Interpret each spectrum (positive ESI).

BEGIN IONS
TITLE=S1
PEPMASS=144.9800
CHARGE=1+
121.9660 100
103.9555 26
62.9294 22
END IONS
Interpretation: Likely inorganic or metal-containing ion. This scan alone may not settle the call. RT = 4.8 min

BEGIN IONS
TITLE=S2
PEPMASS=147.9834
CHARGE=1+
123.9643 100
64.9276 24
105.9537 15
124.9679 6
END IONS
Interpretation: Likely inorganic or metal-containing ion. RT = 4.8 min

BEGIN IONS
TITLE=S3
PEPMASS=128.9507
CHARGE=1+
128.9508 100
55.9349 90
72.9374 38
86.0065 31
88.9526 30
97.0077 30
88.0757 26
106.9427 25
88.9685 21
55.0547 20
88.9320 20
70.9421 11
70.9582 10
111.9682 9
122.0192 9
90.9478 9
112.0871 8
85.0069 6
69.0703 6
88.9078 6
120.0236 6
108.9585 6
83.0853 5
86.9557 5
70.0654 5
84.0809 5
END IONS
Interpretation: Likely inorganic or metal-containing ion. RT = 4.8 min

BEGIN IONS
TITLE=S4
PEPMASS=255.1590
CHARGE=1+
195.1379 100 C12H19O2+ (C2H4O2 lost)
109.1011 21 C8H13+ (C6H10O4 lost)
151.1480 14 C11H19+ (C3H4O4 lost)
139.0747 14 C8H11O2+ (C6H12O2 lost)
57.0703 13 C4H9+ (C10H14O4 lost)
149.1330 6 C11H17+ (C3H6O4 lost)
167.1428 5 C11H19O+ (C3H4O3 lost)
196.1398 5
255.1599 5 C14H23O4+ precursor
125.0957 5 C8H13O+ (C6H10O3 lost)
84.9600 4
88.9010 4
95.0858 4
191.1424 3
111.0803 3
201.0157 3
END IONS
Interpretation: Likely formula C14H22O4 ([M+H]+, ion C14H23O4+). RT = 4.8 min

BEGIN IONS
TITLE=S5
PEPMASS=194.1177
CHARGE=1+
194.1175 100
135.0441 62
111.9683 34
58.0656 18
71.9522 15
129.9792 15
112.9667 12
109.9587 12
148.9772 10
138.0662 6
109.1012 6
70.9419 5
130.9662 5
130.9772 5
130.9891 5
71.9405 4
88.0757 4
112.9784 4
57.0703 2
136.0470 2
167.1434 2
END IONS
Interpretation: Likely formula C11H16NO2 ([M]+, ion C11H16NO2+). RT = 4.8 min

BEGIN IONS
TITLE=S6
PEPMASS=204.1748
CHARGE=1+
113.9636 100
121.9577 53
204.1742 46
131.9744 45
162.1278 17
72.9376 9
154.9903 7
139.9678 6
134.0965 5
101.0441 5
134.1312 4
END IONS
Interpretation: Best ion formula, uncertain: C14H22N+. Another ion of the same compound would help confirm this. Some main peaks are unassigned, so the spectrum may be mixed. RT = 4.8 min

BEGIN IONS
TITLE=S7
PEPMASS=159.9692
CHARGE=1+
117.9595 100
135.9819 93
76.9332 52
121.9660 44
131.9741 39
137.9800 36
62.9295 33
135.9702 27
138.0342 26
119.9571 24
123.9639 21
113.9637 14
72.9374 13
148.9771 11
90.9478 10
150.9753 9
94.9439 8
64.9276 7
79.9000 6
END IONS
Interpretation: Likely inorganic or metal-containing ion. RT = 4.9 min

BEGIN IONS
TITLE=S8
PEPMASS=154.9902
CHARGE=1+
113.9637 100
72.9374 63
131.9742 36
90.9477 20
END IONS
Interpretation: Likely inorganic or metal-containing ion. RT = 4.9 min

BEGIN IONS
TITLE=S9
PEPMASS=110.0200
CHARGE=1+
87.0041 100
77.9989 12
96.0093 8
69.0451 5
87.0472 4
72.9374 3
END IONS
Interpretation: Reads as magnesium adduct ion (MgC2H4N3O+). This scan alone may not settle the call. RT = 4.9 min

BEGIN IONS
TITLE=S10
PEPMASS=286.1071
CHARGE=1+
268.0967 100 C16H14NO3+ (H2O lost)
286.1072 46 C16H16NO4+ precursor
269.1007 14
175.8655 4
71.0857 3
59.0640 3
END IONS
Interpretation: [M+H]+ of C16H15NO4; best candidate, uncertain: Coumarin 343, O=C(O)c1cc2cc3c4c(c2oc1=O)CCCN4CCC3. RT = 4.9 min.
Possible structures for C16H15NO4 [M+H]+ (probability): Coumarin 343, O=C(O)c1cc2cc3c4c(c2oc1=O)CCCN4CCC3: 0.50; COc1ccc(Oc2ccc3c(n2)CCC3)c(C(=O)O)c1: 0.04; other: 0.46

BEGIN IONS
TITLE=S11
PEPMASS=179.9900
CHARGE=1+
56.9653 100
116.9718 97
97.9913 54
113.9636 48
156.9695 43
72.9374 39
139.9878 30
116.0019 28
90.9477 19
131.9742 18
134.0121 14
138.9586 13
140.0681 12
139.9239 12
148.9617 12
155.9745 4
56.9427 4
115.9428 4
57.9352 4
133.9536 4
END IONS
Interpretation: Likely inorganic or metal-containing ion. RT = 5.0 min

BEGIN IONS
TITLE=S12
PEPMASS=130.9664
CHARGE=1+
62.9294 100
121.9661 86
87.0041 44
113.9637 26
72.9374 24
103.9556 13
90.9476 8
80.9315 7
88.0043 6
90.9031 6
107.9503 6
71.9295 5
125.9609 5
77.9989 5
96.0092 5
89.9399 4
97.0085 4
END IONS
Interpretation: Likely inorganic or metal-containing ion. RT = 5.0 min

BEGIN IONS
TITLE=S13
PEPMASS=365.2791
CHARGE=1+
365.2793 100 C19H38N2NaO3+ precursor
69.0450 73 C3H5N2+
307.2726 22 C17H36N2NaO+ (C2H2O2 lost)
126.0526 20 C4H9NNaO2+
240.2327 15 C15H30NO+ (C4H8NNaO2 lost)
262.2146 13 C15H29NNaO+ (C4H9NO2 lost)
83.0856 8 C6H11+
END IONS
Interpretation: Tentatively Lauramidopropyl betaine, CCCCCCCCCCCC(=O)NCCC[N+](C)(C)CC(=O)[O-] or a related isomer (C19H38N2O3, [M+Na]+). This scan alone may not settle the call. RT = 5.0 min.
Possible structures for C19H38N2O3 [M+Na]+ (probability): Lauramidopropyl betaine, CCCCCCCCCCCC(=O)NCCC[N+](C)(C)CC(=O)[O-]: 0.54; other: 0.46

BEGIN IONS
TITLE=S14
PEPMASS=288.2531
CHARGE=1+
288.2528 100 C16H34NO3+ precursor
88.0758 41 C4H10NO+
242.2477 33 C15H32NO+ (CH2O2 lost)
74.0603 20 C3H8NO+
57.0704 8 C4H9+
120.0654 5 C4H10NO3+ (C12H24 lost)
243.2516 5
270.2424 5 C16H32NO2+ (H2O lost)
56.0499 4 C3H6N+
102.0549 4 C4H8NO2+ (C12H26O lost)
85.1012 2 C6H13+
264.8727 2
71.0859 2 C5H11+
90.9768 2
226.8936 1
208.8825 1
212.7809 1
89.0788 1
215.1337 1
END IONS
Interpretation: Likely formula C16H33NO3 ([M+H]+, ion C16H34NO3+). Likely class: Carboxylic acids and derivatives. RT = 5.0 min.
Possible structures for C16H33NO3 [M+H]+ (probability): 2-[dodecyl(2-hydroxyethyl)amino]acetic acid, CCCCCCCCCCCCN(CCO)CC(=O)O: 0.25; other: 0.75

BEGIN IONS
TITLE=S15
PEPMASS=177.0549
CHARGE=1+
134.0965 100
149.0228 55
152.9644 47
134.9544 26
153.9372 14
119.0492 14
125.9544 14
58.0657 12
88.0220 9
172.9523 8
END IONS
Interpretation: Neutral losses: C2H4 to 149.0228. Fragments with one fitting formula: 58.0657 C3H8N+. RT = 5.0 min

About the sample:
MS platform: Q Exactive
Study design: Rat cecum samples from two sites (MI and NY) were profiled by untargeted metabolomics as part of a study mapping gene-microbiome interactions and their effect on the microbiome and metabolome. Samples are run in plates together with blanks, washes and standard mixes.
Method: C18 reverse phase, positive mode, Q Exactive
Material: standard mix
Run type: standard
Project: CMI - SEED - Cecum Metabolomics
Accession: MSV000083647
